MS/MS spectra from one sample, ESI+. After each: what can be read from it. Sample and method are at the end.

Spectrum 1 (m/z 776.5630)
86.0984:42 184.0724:645[C5H15NO4P+] 475.0403:22 635.4984:36[C35H72O7P+] 636.5044:14 717.4489:24 776.5571:999[precursor]
Best ion formula, uncertain: C45H79NO7P+. This scan alone may not settle the call. It comes off at 6.0 min.

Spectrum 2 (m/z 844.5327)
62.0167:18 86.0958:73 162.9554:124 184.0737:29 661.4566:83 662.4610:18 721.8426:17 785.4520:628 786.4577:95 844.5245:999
Losses from the precursor: C3H9N to 785.4520. Low-mass fragments fit 86.0958 C5H12N+. It comes off at 6.1 min.

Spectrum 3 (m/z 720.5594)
184.0740:502[C5H15NO4P+] 185.0756:12 720.5537:999[precursor]
C39H79NO8P+; most likely C39H78NO8P as [M+H]+. No structure assigned. This scan alone may not settle the call. It comes off at 6.3 min.

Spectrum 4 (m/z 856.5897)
81.0702:16[C6H9+] 86.0954:20[C5H12N+] 184.0711:22 185.0754:10 206.0570:7 469.3163:6 513.2406:12 673.5109:39 674.5118:5 701.5417:5 797.5100:106[C45H75NaO8P+] 833.4072:9 856.5837:999[precursor]
C48H84NNaO8P+; most likely C48H84NO8P as [M+Na]+. No structure assigned. Likely class: Glycerophospholipids. This scan alone may not settle the call. It comes off at 6.5 min.

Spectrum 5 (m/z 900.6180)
60.0802:26 86.0948:58 124.9981:47 184.0726:999[C5H15NO4P+] 185.0739:37 900.6123:515[precursor]
Best ion formula, uncertain: C52H87NO9P+. It comes off at 6.2 min.

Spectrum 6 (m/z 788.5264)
93.0704:43[C7H9+] 120.9641:125 164.0089:244[C2H8NNaO4P+] 184.0729:193 185.0756:50 341.3040:49[C21H41O3+] 443.2571:45 448.2262:35 461.2045:13 625.5167:81 626.5223:62 647.5036:578[C39H70NO4P+•] 648.5021:40 665.4980:26 745.4764:354[C41H71NaO8P+] 746.4755:60 768.5334:19 788.5217:999[precursor]
Best ion formula, uncertain: C43H76NNaO8P+. It comes off at 6.4 min.

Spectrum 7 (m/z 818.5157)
86.0970:148[C5H12N+] 124.9985:42 162.9569:101 184.0734:999 597.4896:76 635.4427:74 759.4349:515[C41H69KO8P+] 760.4400:112 818.5083:776[precursor]
Tentatively the lipid PC 36:5 (C44H78NO8P, [M+K]+). This ion alone may not settle the call. It comes off at 6.0 min.

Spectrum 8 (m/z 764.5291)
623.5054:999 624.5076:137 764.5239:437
The ion is C43H75NO8P+. It comes off at 6.2 min.

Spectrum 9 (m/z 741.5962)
60.0797:30 80.9731:24 184.0733:999[C5H15NO4P+] 185.0797:30 313.2705:26 314.2764:40 600.5057:416 601.5115:35 741.5907:699[precursor]
Best ion formula, uncertain: C42H82N2O6P+. It comes off at 6.3 min.

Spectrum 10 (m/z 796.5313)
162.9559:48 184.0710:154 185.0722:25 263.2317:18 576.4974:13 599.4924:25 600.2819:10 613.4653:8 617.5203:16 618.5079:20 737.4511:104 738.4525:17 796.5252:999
Best ion formula, uncertain: C42H80KNO8P+. This ion alone may not settle the call. It comes off at 6.3 min.

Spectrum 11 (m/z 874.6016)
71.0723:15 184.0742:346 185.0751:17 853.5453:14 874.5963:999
Best ion formula, uncertain: C50H85NO9P+. This scan alone may not settle the call. It comes off at 6.0 min.

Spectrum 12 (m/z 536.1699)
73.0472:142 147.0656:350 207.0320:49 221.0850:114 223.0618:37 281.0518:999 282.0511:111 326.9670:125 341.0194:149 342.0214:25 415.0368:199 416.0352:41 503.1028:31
Likely siloxane background ion. It comes off at 6.2 min.

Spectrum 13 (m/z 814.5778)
186.0751:31[C8H12NO4+] 631.5081:21[C43H67O3+] 632.5117:34[C37H72NNaO3P+] 674.5317:7 755.4973:116[C43H73NaO7P+] 756.5033:25 814.5753:999[precursor]
Probably PC O-38:6, C46H82NO7P, as [M+Na]+. It comes off at 6.4 min.

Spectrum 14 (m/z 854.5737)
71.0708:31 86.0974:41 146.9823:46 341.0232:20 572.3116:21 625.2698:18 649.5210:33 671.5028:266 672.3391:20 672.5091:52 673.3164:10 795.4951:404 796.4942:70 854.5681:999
The ion is C48H82NNaO8P+. It comes off at 6.2 min.

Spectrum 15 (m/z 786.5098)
60.0804:83[C3H10N+] 86.0972:148[C5H12N+] 160.0851:45 164.0084:277[C2H8NNaO4P+] 184.0728:999 185.0762:721 186.0760:237 386.0493:27 415.2175:27 487.2130:54 506.3486:41 622.6461:30 623.5030:63[C41H67O4+] 624.4956:52 645.4846:581 646.4917:114[C37H70NNaO4P+] 663.4914:42 743.4664:421 744.4548:56[C40H68NNaO8P+] 786.5049:953[precursor]
Best ion formula, uncertain: C43H74NNaO8P+. It comes off at 6.2 min.

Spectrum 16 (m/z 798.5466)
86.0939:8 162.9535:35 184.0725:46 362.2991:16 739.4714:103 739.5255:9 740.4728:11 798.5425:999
Best ion formula, uncertain: C42H82KNO8P+. This scan alone may not settle the call. It comes off at 6.5 min.

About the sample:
Mass spectrometer: 6560 Q-TOF LC/MS
Study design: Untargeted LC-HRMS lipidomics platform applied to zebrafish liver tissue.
Run type: pooled QC
Data set: Lipidomics of zebrafish liver tissues
Tags: lipidomics
